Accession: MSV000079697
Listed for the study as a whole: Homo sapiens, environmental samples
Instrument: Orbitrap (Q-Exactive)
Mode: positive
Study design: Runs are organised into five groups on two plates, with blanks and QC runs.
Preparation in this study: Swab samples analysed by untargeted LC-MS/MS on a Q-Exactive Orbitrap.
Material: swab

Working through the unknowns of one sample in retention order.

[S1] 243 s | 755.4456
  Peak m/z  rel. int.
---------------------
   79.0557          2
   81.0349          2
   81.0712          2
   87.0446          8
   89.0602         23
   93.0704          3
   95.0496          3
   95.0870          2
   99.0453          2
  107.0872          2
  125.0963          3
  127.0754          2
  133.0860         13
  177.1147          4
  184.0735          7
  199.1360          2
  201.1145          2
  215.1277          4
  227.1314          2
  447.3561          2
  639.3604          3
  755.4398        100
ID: Fragments with one fitting formula: 95.0496 C6H7O+, 93.0704 C7H9+, 89.0602 C4H9O2+, 87.0446 C4H7O2+. Commonly read as 89.0602 (polyethylene glycol unit), though other structures fit. No formula scored well. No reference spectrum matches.

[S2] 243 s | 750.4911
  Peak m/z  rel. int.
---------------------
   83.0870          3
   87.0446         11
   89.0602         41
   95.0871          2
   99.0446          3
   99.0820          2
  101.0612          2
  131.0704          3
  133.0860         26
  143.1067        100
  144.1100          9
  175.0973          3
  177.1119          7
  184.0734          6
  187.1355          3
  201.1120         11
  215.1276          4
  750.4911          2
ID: Fragments with one fitting formula: 89.0602 C4H9O2+, 87.0446 C4H7O2+. Commonly read as 89.0602 (polyethylene glycol unit), though other structures fit. Tentative formulas, best first: C38H73NO11P+ 0.09. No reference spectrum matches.

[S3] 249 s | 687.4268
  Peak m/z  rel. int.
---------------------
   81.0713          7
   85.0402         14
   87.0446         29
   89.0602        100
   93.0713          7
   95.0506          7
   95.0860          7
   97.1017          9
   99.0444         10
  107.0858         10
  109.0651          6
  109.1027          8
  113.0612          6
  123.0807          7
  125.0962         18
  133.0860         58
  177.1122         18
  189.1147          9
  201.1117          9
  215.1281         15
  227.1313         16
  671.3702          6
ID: Fragments with one fitting formula: 107.0858 C8H11+, 99.0444 C5H7O2+, 97.1017 C7H13+, 95.0860 C7H11+, 89.0602 C4H9O2+, 87.0446 C4H7O2+, 85.0402 C3H5N2O+. Commonly read as 89.0602 (polyethylene glycol unit), though other structures fit. No formula scored well. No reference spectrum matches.

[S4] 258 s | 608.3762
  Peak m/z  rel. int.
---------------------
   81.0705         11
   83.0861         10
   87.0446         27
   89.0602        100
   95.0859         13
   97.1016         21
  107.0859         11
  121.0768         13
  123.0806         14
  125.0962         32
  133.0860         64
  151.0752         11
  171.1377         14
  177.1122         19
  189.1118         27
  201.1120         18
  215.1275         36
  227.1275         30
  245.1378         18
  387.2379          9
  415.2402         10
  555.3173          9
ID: Fragments with one fitting formula: 107.0859 C8H11+, 97.1016 C7H13+, 95.0859 C7H11+, 89.0602 C4H9O2+, 87.0446 C4H7O2+, 83.0861 C6H11+, 81.0705 C6H9+. Commonly read as 89.0602 (polyethylene glycol unit), though other structures fit. Tentative formulas, best first: C33H54NO9+ 0.08. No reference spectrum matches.

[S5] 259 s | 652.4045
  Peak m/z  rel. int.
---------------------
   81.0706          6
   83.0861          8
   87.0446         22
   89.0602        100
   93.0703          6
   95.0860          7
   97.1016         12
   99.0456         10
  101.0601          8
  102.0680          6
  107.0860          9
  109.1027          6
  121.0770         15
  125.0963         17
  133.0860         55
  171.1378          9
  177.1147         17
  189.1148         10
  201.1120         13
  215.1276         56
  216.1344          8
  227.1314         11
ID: Best ion formula, uncertain: C35H58NO10+. The call may need more than this one scan.

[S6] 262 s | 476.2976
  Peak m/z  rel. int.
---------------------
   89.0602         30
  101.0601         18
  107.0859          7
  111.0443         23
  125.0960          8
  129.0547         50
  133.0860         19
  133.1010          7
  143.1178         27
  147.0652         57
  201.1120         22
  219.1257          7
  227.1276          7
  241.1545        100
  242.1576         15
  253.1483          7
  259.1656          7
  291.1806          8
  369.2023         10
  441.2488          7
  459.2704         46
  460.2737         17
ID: Precursor loses NH3 to 459.2704. Fragments with one fitting formula: 107.0859 C8H11+, 101.0601 C5H9O2+, 89.0602 C4H9O2+. Commonly read as 89.0602 (polyethylene glycol unit), though other structures fit. Tentative formulas, best first: C22H42N3O8+ 0.44. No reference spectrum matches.

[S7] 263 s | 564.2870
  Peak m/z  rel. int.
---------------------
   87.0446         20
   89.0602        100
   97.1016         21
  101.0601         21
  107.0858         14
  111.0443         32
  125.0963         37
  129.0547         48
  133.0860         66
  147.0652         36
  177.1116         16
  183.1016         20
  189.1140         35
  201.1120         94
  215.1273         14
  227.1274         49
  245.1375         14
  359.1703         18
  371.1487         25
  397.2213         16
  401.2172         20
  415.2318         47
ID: Fragments with one fitting formula: 107.0858 C8H11+, 101.0601 C5H9O2+, 97.1016 C7H13+, 89.0602 C4H9O2+, 87.0446 C4H7O2+. Commonly read as 89.0602 (polyethylene glycol unit), though other structures fit. No formula scored well. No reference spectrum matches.

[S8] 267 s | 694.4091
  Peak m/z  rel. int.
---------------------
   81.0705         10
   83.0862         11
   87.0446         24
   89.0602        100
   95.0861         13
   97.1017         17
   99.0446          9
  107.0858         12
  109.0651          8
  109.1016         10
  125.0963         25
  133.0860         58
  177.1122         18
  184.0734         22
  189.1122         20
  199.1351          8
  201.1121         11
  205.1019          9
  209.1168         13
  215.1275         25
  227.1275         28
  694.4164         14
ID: Fragments with one fitting formula: 109.1016 C8H13+, 107.0858 C8H11+, 97.1017 C7H13+, 95.0861 C7H11+, 89.0602 C4H9O2+, 87.0446 C4H7O2+, 83.0862 C6H11+, 81.0705 C6H9+. Commonly read as 89.0602 (polyethylene glycol unit), though other structures fit. Tentative formulas, best first: C37H61NO9P+ 0.23. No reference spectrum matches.
